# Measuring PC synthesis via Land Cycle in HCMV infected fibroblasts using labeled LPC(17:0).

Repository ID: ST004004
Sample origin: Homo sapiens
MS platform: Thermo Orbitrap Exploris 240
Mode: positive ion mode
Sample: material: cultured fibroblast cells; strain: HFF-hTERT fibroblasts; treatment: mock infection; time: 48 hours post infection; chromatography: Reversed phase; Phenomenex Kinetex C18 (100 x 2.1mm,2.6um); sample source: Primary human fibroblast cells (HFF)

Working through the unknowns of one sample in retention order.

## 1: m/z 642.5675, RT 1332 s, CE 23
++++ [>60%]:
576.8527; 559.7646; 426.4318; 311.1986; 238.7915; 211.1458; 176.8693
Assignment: Ion formula probably C38H76NO6+. A better scan would help confirm this. Some main peaks are unassigned, so the spectrum may be mixed.

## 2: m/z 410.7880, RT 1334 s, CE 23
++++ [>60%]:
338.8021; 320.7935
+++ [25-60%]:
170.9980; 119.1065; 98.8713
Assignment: Reads as inorganic or metal-containing ion. Confidence 0.65. The spectrum may be mixed.

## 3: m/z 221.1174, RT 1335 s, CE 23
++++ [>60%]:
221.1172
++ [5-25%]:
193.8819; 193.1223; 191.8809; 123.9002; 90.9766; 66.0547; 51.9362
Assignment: Ion formula probably C13H17O3+. Possibly formed in the source.
